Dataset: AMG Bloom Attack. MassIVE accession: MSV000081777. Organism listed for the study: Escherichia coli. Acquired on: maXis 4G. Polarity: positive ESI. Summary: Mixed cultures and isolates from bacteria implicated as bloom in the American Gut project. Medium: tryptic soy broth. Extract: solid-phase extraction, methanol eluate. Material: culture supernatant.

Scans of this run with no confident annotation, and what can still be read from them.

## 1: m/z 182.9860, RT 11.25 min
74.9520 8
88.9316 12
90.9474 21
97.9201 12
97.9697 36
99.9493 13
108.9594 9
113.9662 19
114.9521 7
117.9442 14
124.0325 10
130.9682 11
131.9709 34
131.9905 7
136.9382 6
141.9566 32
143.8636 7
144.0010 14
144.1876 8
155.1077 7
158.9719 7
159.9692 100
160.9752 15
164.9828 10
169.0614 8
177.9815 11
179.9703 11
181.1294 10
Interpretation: Tentative composition C9H4NaOS+. A better scan would help confirm this. Much of the strong signal is not assigned to this ion.

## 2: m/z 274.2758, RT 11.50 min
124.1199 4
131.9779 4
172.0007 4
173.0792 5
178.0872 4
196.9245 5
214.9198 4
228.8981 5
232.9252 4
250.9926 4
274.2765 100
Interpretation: Tentative composition C16H36NO2+. A better scan would help confirm this.

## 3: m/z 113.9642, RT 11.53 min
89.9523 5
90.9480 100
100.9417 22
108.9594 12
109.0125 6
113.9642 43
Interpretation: Probably not a sample metabolite as such: iron adduct ion, FeC2H4NO+. Estimated probability 0.96.

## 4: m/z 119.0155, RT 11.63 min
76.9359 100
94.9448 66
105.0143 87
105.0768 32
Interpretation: Reads as inorganic or metal-containing ion. A better scan would help confirm this. Estimated probability 0.66.

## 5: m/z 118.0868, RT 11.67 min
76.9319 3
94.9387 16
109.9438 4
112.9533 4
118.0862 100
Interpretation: Tentative composition C5H12NO2+.

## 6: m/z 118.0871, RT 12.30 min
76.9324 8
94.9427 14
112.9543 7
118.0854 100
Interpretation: Ion formula C5H12NO2+; adduct and structure open. A better scan would help confirm this.

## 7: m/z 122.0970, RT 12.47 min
79.0565 7
88.0249 11
104.9628 8
105.0705 100 C8H9+ (NH3 lost)
106.9989 5
107.0239 11
107.0369 11
122.0957 17 C8H12N+ precursor
Interpretation: Ion formula C8H12N+; adduct and structure open. Likely class: Benzene and substituted derivatives. A better scan would help confirm this. Estimated probability 0.97.

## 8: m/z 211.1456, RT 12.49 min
84.9596 6
86.0966 20 C5H12N+ (C6H7NO2 lost)
97.0644 7 C6H9O+ (C5H10N2O lost)
98.0595 12 C5H8NO+ (C6H11NO lost)
98.0958 7 C6H12N+ (C5H7NO2 lost)
99.8974 4
125.9901 3
127.1282 4
138.1255 4
143.9993 4
149.9378 4
153.0668 6 C7H9N2O2+ (C4H10 lost)
154.0766 4
162.0065 4
168.9418 3
188.0401 6
211.1460 100 C11H19N2O2+ precursor
Interpretation: Tentatively Cyclo(proline-leucine), CC(C)CC1NC(=O)C2CCCN2C1=O or a related isomer (C11H18N2O2, [M+H]+). A better scan would help confirm this. Estimated probability 0.54.
Ranked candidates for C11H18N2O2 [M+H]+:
  0.54 Cyclo(proline-leucine), CC(C)CC1NC(=O)C2CCCN2C1=O
  0.06 CCCCC1NC(=O)C2CCCN2C1=O
  0.40 not listed

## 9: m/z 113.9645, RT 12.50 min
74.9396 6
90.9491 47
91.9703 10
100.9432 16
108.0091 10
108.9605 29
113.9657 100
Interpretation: Probably not a sample metabolite as such: iron adduct ion, FeC2H4NO+. A better scan would help confirm this. Estimated probability 0.94.

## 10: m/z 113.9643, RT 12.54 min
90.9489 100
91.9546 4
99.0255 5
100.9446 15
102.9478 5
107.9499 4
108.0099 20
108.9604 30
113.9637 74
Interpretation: Reads as inorganic or metal-containing ion. Estimated probability 0.80.

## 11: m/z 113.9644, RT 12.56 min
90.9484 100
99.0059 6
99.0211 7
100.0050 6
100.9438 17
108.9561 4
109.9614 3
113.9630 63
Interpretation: Probably not a sample metabolite as such: iron adduct ion, FeC2H4NO+. Estimated probability 0.96.

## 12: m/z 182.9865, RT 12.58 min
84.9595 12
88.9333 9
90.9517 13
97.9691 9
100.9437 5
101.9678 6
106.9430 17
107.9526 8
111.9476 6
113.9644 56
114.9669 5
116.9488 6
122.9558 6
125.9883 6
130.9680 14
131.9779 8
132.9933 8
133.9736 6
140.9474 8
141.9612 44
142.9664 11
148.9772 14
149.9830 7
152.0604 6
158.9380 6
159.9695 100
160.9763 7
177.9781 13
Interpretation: Reads as inorganic or metal-containing ion. A better scan would help confirm this. Estimated probability 0.78.

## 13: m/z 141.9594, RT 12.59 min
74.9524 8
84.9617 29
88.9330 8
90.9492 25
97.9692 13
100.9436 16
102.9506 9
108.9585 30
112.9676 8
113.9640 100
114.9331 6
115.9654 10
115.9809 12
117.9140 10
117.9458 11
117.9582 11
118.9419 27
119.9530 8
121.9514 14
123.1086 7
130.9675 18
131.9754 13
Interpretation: Reads as inorganic or metal-containing ion. A better scan would help confirm this. Estimated probability 0.78.

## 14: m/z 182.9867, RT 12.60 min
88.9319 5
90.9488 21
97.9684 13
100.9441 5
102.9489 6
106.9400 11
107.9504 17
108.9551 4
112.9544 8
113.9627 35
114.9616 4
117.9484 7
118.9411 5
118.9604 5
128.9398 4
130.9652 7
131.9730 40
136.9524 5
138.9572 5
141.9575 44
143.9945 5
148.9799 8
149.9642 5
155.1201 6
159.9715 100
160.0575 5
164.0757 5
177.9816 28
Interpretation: Reads as inorganic or metal-containing ion. Estimated probability 0.80.

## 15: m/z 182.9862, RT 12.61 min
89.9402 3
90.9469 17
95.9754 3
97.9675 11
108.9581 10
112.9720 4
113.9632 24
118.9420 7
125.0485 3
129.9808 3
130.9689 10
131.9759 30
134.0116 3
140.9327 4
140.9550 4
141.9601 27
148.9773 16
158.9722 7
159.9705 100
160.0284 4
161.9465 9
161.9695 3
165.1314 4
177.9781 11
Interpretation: Reads as inorganic or metal-containing ion. Estimated probability 0.80.
